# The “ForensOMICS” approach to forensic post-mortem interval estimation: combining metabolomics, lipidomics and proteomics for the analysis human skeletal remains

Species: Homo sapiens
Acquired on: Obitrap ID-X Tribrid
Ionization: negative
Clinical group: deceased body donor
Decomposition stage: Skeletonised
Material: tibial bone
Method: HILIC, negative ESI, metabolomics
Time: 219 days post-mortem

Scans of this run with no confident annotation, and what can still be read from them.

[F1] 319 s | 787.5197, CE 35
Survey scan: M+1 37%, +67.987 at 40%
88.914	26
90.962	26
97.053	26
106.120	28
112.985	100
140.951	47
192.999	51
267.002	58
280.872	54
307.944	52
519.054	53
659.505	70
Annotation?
Tentative composition C39H77N2NaO10P-. This ion alone may not settle the call.

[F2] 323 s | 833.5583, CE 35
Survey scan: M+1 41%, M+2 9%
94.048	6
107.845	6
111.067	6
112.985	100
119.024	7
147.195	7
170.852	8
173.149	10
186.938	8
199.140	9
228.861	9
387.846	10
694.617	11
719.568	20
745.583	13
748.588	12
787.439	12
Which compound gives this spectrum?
Tentative composition C43H78N4NaO10-. This ion alone may not settle the call. Estimated probability 0.69.
Assigned peaks: m/z 111.067 C4H7N4-; m/z 112.985 C2H2NaO4-

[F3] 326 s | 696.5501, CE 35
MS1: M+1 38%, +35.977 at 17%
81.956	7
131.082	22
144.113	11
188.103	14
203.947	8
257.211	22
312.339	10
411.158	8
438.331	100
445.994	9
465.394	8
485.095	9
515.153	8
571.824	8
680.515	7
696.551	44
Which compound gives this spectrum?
Tentative composition C39H74N3O7-. Estimated probability 0.69.
Assigned peaks: m/z 131.082 C5H11N2O2-; m/z 144.113 C6H14N3O-; m/z 188.103 C7H14N3O3-; m/z 257.211 C15H29O3-; m/z 312.339 C19H42N3-; m/z 438.331 C24H44N3O4-; m/z 465.394 C29H53O4-; m/z 680.515 C38H70N3O7- loss of CH4; m/z 696.551 C39H74N3O7- (precursor)

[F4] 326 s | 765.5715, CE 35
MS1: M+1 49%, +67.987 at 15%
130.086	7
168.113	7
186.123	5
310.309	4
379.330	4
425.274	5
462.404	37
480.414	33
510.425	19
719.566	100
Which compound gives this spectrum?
Tentative composition C42H77N4O8-. Estimated probability 0.71.
Assigned peaks: m/z 130.086 C6H12NO2-; m/z 168.113 C8H14N3O-; m/z 186.123 C8H16N3O2-; m/z 425.274 C21H37N4O5-; m/z 462.404 C28H52N3O2-; m/z 480.414 C28H54N3O3-; m/z 719.566 C41H75N4O6- loss of CH2O2

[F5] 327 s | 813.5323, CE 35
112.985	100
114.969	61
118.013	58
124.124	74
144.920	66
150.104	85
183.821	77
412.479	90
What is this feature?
Tentative composition C41H79N2NaO10P-. This ion alone may not settle the call. Estimated probability 0.56.
Assigned peaks: m/z 112.985 C2H2NaO4-

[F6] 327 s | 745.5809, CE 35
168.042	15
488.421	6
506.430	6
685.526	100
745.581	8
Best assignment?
Ranked ion formulas (unconfirmed): C41H82N2O7P-, score 0.14. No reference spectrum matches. The spectrum may be mixed.

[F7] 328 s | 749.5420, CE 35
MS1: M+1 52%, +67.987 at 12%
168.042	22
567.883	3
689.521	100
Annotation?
Tentative composition C39H78N2O9P-. Estimated probability 0.71.
Assigned peaks: m/z 168.042 C4H11NO4P-; m/z 689.521 C37H74N2O7P- loss of C2H4O2

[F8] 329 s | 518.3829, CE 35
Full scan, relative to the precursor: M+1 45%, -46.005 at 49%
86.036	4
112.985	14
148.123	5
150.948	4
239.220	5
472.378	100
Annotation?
Tentative composition C31H52NO5-. This scan alone may not settle the call. Estimated probability 0.74.
Assigned peaks: m/z 472.378 C30H50NO3- loss of CH2O2

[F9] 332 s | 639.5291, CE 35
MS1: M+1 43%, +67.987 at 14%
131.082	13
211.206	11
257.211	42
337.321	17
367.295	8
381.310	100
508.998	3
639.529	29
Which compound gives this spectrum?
Tentative composition C37H71N2O6-. Likely class: Carboxylic acids and derivatives. Estimated probability 0.81.
Assigned peaks: m/z 131.082 C5H11N2O2-; m/z 211.206 C14H27O-; m/z 257.211 C15H29O3-; m/z 337.321 C21H41N2O-; m/z 367.295 C21H39N2O3-; m/z 381.310 C22H41N2O3-; m/z 639.529 C37H71N2O6- (precursor)

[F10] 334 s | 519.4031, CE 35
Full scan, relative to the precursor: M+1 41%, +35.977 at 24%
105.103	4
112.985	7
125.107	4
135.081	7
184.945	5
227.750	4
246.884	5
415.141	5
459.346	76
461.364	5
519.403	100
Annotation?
Tentative composition C32H55O5-. This scan alone may not settle the call. Estimated probability 0.71.
Assigned peaks: m/z 135.081 C9H11O-; m/z 459.346 C29H47O4- loss of C3H8O; m/z 461.364 C29H49O4- loss of C3H6O; m/z 519.403 C32H55O5- (precursor)

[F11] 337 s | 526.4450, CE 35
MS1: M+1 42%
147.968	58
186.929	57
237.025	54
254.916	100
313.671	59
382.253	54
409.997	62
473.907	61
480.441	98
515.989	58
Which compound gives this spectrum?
The ion is C31H60NO5-. This scan alone may not settle the call. Some main peaks are unassigned, so the spectrum may be mixed.

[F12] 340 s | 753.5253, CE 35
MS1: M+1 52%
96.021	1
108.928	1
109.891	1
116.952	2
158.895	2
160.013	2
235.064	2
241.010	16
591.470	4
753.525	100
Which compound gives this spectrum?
Tentative composition C39H78O11P-. Estimated probability 0.59.
Assigned peaks: m/z 241.010 C6H10O8P-; m/z 591.470 C33H68O6P-; m/z 753.525 C39H78O11P- (precursor)

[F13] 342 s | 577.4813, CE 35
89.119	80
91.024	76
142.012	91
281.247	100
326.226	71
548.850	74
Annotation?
The ion is C36H65O5-. This scan alone may not settle the call. Some main peaks are unassigned, so the spectrum may be mixed.

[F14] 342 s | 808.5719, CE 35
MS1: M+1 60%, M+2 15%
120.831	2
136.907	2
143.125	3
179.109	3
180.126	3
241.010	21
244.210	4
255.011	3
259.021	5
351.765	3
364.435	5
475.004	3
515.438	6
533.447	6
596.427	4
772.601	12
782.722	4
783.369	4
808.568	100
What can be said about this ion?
Probably PI-Cer 36:0;O2, C42H84NO11P, as [M-H]-.

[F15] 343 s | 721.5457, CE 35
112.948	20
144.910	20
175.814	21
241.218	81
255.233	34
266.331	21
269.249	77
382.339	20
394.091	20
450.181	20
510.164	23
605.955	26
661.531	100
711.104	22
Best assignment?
The ion is C38H78N2O8P-. This scan alone may not settle the call. The spectrum may be mixed.

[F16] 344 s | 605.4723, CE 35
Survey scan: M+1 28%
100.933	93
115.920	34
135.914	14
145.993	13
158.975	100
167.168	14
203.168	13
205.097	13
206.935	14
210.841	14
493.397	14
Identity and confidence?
Tentative composition C37H63O6-. The selected precursor is its M+2 isotope peak.
